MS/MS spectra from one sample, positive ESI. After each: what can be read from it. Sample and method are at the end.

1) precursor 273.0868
93.068:4 120.042:9 144.079:4 145.065:4[C10H9O+] 156.068:7 158.084:4 169.074:5 171.086:13 182.061:4 184.064:8 185.069:6 199.084:24 209.074:6 210.053:6 212.061:10 213.066:5 227.081:19[C13H11N2O2+] 240.053:8[C13H8N2O3+•] 255.075:83[C14H11N2O3+] 256.079:11 257.093:6 273.087:100[C14H13N2O4+ precursor]
Assignment: C14H13N2O4+; most likely C14H12N2O4 as [M+H]+. No structure assigned. Elutes at 3.9 min.

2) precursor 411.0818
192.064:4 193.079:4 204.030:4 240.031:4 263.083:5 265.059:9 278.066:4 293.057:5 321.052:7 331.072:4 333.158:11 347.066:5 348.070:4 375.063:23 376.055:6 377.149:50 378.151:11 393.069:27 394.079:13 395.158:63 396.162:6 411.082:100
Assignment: Best ion formula, uncertain: C20H15N2O8+. This scan alone may not settle the call. Elutes at 3.8 min.

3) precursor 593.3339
164.070:3 166.086:5[C9H12NO2+] 180.102:3 211.122:6[C14H15N2+] 212.131:3 225.138:3 261.064:4[C16H9N2O2+] 271.143:5[C16H19N2O2+] 279.076:6[C16H11N2O3+] 283.145:4[C17H19N2O2+] 285.160:14[C17H21N2O2+] 286.163:3 343.165:86[C19H23N2O4+] 344.172:80[C19H24N2O4+•] 345.179:47[C19H25N2O4+] 346.183:7 468.250:14 469.257:12[C28H37O6+] 470.264:32[C26H36N3O5+] 471.269:7 591.318:35 593.334:100[C33H45N4O6+ precursor]
Assignment: C33H45N4O6+; most likely C33H44N4O6 as [M+H]+. No structure assigned. Likely class: Tetrapyrroles and derivatives. Elutes at 3.7 min.
Possible structures for C33H44N4O6 [M+H]+ (probability): 12% CCC1=C(C)C(=O)NC1CC1=NC(=Cc2[nH]c(CC3NC(=O)C(CC)C3C)c(C)c2CCC(=O)O)C(CCC(=O)O)=C1C (in silico); 4% CCC=C(C)C(Cc1[nH]c(C=C2N=C(CC3NC(=O)C(C)=C3CC)C(C)=C2CCC(=O)O)c(CCC(=O)O)c1C)NC=O; 84% not listed

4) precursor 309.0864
117.055:27 129.055:25 130.064:17[C9H8N+] 146.024:35 148.040:11 152.035:13 157.054:32 158.058:13 174.019:30 192.028:70[C9H6NO4+] 206.079:12 207.092:28[C14H11N2+] 220.073:13 235.085:28[C15H11N2O+] 248.071:39[C16H10NO2+] 249.080:21 263.080:60[C16H11N2O2+] 264.083:18 281.089:49 291.076:100[C17H11N2O3+] 292.088:31 309.086:67[C17H13N2O4+ precursor]
Assignment: C17H13N2O4+; most likely C17H12N2O4 as [M+H]+. No structure assigned. Elutes at 3.8 min.

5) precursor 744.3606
150.090:9[C9H12NO+] 269.092:4[C15H13N2O3+] 273.157:5 275.174:12[C16H23N2O2+] 309.087:9[C17H13N2O4+] 310.094:5[C15H12N5O3+] 311.103:4[C17H15N2O4+] 327.097:12[C17H15N2O5+] 328.104:5 329.111:5[C17H17N2O5+] 452.183:5 454.195:13 455.201:4 488.243:4 494.193:11 495.199:10 547.251:7 593.329:3 619.275:4 726.358:4 742.346:30 744.360:100[C40H50N5O9+ precursor]
Assignment: Best ion formula, uncertain: C40H50N5O9+. Elutes at 3.9 min.

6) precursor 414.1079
111.896:7 144.043:28[C9H6NO+] 195.053:39[C9H9NO4+•] 197.074:16 198.060:8 251.049:24 253.061:45[C14H9N2O3+] 254.065:8 262.066:9 271.072:35[C14H11N2O4+] 279.038:17 297.049:50[C15H9N2O5+] 299.052:7 315.058:24 377.139:9 395.157:31 396.095:37[C23H14N3O4+] 396.166:8 400.155:9 401.168:11 401.670:22 414.110:100[C23H16N3O5+ precursor]
Assignment: C23H16N3O5+; most likely C23H15N3O5 as [M+H]+. No structure assigned. This scan alone may not settle the call. Elutes at 3.9 min.
Possible structures for C23H15N3O5 [M+H]+ (probability): 15% O=C(Nc1c(O)cccc1-c1nc2c(C(=O)O)cccc2o1)c1cc2ccccc2[nH]1; 85% not listed

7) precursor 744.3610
150.090:9[C9H12NO+] 269.092:6[C15H13N2O3+] 275.175:11[C16H23N2O2+] 309.086:13[C17H13N2O4+] 310.093:4 311.100:6 327.099:13[C17H15N2O5+] 328.103:5 452.182:7 454.199:14 455.200:6 466.238:4[C31H32NO3+] 494.195:10[C31H28NO5+] 495.196:6 547.255:7 548.260:4 591.320:5 593.340:7 619.279:5 620.286:7[C35H42NO9+] 742.350:34 744.362:100[C40H50N5O9+ precursor]
Assignment: Best ion formula, uncertain: C40H50N5O9+. Elutes at 3.9 min.

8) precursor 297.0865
113.098:8 135.897:7 159.055:14[C9H7N2O+] 167.061:8[C11H7N2+] 174.090:7 186.039:7 189.027:14 195.093:34 197.070:9[C12H9N2O+] 214.015:7 217.076:12[C15H9N2+] 222.075:10 223.086:46[C14H11N2O+] 225.066:33[C13H9N2O2+] 235.092:7 246.196:9 251.076:24 252.029:7 266.100:10 279.075:98[C16H11N2O3+] 280.084:10 297.087:100[C16H13N2O4+ precursor]
Assignment: C16H13N2O4+; most likely C16H12N2O4 as [M+H]+. No structure assigned. Elutes at 3.8 min.

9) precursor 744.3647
150.091:6[C9H12NO+] 269.093:7[C15H13N2O3+] 273.160:7[C16H21N2O2+] 275.176:16[C16H23N2O2+] 301.154:32[C17H21N2O3+] 302.158:13 309.088:14[C17H13N2O4+] 327.098:21[C17H15N2O5+] 328.102:11 344.167:6[C11H26N3O9+] 452.170:7 454.194:21 466.238:9[C31H32NO3+] 468.248:9[C26H34N3O5+] 494.193:26 495.200:15 547.254:10[C30H35N4O6+] 593.331:15[C33H45N4O6+] 619.272:9[C33H39N4O8+] 620.283:11[C35H42NO9+] 742.346:41 744.362:100[C40H50N5O9+ precursor]
Assignment: Best ion formula, uncertain: C40H50N5O9+. Elutes at 3.9 min.

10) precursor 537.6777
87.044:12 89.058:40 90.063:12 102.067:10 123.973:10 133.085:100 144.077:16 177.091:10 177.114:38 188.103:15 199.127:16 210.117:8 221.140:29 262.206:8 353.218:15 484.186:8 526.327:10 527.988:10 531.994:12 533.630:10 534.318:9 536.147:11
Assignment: Low-mass fragments fit 87.044 C4H7O2+. Elutes at 3.8 min.

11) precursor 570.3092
161.131:2 165.092:3[C10H13O2+] 255.210:15[C19H27+] 353.178:9[C19H29O4S+] 365.286:5[C23H41OS+] 376.304:2 394.309:8[C27H40NO+] 395.308:2 412.322:25 413.323:5 430.334:4 431.336:2 454.332:3[C26H48NO3S+] 463.251:4[C26H39O5S+] 472.346:4 473.345:2 492.277:4[C27H42NO5S+] 510.288:24[C27H44NO6S+] 511.292:8 512.291:2 552.300:5[C29H46NO7S+] 570.311:100[C29H48NO8S+ precursor]
Assignment: C29H48NO8S+; most likely C29H47NO8S as [M+H]+. No structure assigned. Likely class: Steroids and steroid derivatives. Elutes at 3.9 min.

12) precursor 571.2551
89.057:5 130.064:38[C9H8N+] 237.101:3 253.091:3 271.102:3 281.094:9 287.104:3 299.103:30[C16H15N2O4+] 305.114:3 317.113:100[C16H17N2O5+] 318.117:20 319.118:4 398.204:4 426.197:4 442.194:12[C23H28N3O6+] 443.198:2 444.215:27[C28H30NO4+] 445.215:4 517.264:2 526.201:2 571.256:8[C32H35N4O6+ precursor]
Assignment: C32H35N4O6+; most likely C32H34N4O6 as [M+H]+. No structure assigned. Elutes at 3.7 min.

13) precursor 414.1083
144.042:16 195.054:15[C12H7N2O+] 197.070:10[C12H9N2O+] 198.060:5 209.073:7 223.049:15[C13H7N2O2+] 224.057:5[C13H8N2O2+•] 235.047:4 251.044:21 253.060:43[C14H9N2O3+] 254.070:4 271.070:14[C14H11N2O4+] 279.044:4 280.046:4 286.136:4 297.051:31[C15H9N2O5+] 298.054:7 315.063:27 393.067:4 396.103:34 396.169:6 414.107:100[C23H16N3O5+ precursor]
Assignment: C23H16N3O5+; most likely C23H15N3O5 as [M+H]+. No structure assigned. Elutes at 3.9 min.
Possible structures for C23H15N3O5 [M+H]+ (probability): 20% O=C(Nc1c(O)cccc1-c1nc2c(C(=O)O)cccc2o1)c1cc2ccccc2[nH]1; 80% not listed

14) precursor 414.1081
144.042:11 195.057:12 197.075:11 209.081:4 223.047:8[C10H9NO5+•] 225.066:4[C13H9N2O2+] 251.045:11 252.043:6 253.060:27[C14H9N2O3+] 254.065:8 271.070:15[C14H11N2O4+] 279.041:13 297.049:30[C15H9N2O5+] 298.050:4 315.059:14 395.159:7 396.096:20[C23H14N3O4+] 396.171:4 397.095:7 400.664:4 401.674:7 414.108:100[C23H16N3O5+ precursor]
Assignment: Best ion formula, uncertain: C23H16N3O5+. Elutes at 3.9 min.
Possible structures for C23H15N3O5 [M+H]+ (probability): 20% O=C(Nc1c(O)cccc1-c1nc2c(C(=O)O)cccc2o1)c1cc2ccccc2[nH]1; 80% not listed

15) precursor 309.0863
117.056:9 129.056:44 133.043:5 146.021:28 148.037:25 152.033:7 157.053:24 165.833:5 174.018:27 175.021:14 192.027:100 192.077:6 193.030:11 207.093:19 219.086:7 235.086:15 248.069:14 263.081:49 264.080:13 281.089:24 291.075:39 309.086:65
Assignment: Best ion formula, uncertain: C17H13N2O4+. This scan alone may not settle the call. Elutes at 3.8 min.

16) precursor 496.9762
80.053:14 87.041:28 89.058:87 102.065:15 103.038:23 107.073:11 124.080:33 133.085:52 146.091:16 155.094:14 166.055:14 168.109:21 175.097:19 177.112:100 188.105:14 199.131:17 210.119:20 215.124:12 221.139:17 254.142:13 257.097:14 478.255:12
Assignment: Low-mass fragments fit 146.091 C5H12N3O2+, 103.038 C4H7O3+. Elutes at 3.8 min.

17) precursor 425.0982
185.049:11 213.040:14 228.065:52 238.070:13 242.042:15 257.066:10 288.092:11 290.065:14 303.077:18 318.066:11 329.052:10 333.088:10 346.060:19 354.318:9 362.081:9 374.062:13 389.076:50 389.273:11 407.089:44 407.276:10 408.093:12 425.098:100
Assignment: Mass differences fit H2O to 407.089, 2 H2O to 389.076. Elutes at 3.9 min.

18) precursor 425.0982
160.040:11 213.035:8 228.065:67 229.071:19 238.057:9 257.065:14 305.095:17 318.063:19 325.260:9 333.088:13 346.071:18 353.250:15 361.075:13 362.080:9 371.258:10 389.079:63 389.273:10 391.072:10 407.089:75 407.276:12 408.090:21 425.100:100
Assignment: Tentative formulas, best first: C16H22N2NaO8S+ (72% of fragment height). Elutes at 3.9 min.

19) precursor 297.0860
119.052:4 131.059:9[C8H7N2+] 158.044:10[C6H8NO4+] 159.056:10 168.081:6[C12H10N+] 181.077:4[C12H9N2+] 193.078:6 195.090:6 197.070:10[C12H9N2O+] 205.075:8[C14H9N2+] 222.080:6 223.085:18[C14H11N2O+] 224.085:5 225.063:14 235.086:17[C15H11N2O+] 250.074:4 251.081:29[C15H11N2O2+] 252.086:7 279.077:84[C16H11N2O3+] 280.074:13 281.077:4 297.085:100[C16H13N2O4+ precursor]
Assignment: C16H13N2O4+; most likely C16H12N2O4 as [M+H]+. No structure assigned. Elutes at 3.8 min.

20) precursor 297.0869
131.062:15 158.045:5[C6H8NO4+] 159.055:9[C9H7N2O+] 176.060:10 177.134:5 180.084:5 193.077:12 195.090:22 197.073:20 205.076:8[C14H9N2+] 206.083:10[C14H10N2+•] 223.086:32[C14H11N2O+] 225.063:11 235.094:5 251.082:28[C15H11N2O2+] 252.087:11 261.066:16[C16H9N2O2+] 262.077:5 278.918:5 279.077:87[C16H11N2O3+] 280.084:16[C16H12N2O3+•] 297.086:100[C16H13N2O4+ precursor]
Assignment: C16H13N2O4+; most likely C16H12N2O4 as [M+H]+. No structure assigned. Elutes at 3.8 min.
Possible structures for C16H12N2O4 [M+H]+ (probability): 15% O=C(O)C=Cc1ccnc(-c2cc(C=CC(=O)O)ccn2)c1; 4% O=C(O)C=Cc1c[nH]c(C=C2Oc3ccccc3NC2=O)c1; 81% not listed

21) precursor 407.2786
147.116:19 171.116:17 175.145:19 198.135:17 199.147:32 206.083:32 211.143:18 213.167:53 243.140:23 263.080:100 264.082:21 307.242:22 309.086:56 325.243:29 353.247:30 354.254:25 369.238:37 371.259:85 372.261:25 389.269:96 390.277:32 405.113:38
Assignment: Ion formula C24H39O5+; adduct and structure open. Much of the strong signal is not assigned to this ion. Elutes at 3.9 min.

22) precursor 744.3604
148.074:9[C9H10NO+] 150.089:18 269.094:10 273.155:12[C11H21N4O4+] 275.174:21[C16H23N2O2+] 301.156:9 309.085:15 327.098:25[C17H15N2O5+] 328.100:9 329.113:12[C17H17N2O5+] 392.197:11[C23H26N3O3+] 454.195:30[C24H28N3O6+] 455.210:12[C27H27N4O3+] 466.241:14 468.248:10[C26H34N3O5+] 494.190:12[C26H28N3O7+] 495.197:13 547.261:18 591.318:9 593.342:11 742.347:47 744.362:100[C40H50N5O9+ precursor]
Assignment: Best ion formula, uncertain: C40H50N5O9+. Elutes at 3.9 min.

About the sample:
Organism or sample type: Homo sapiens
Instrument: maXis
Study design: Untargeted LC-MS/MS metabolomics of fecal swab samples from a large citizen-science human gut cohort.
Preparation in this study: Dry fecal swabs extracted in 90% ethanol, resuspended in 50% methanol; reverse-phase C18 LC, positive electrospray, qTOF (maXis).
Material: feces
Extract: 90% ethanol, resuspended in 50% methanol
Clinical group: unhealthy (not otherwise specified)
Title: AmericanGut3K dataset
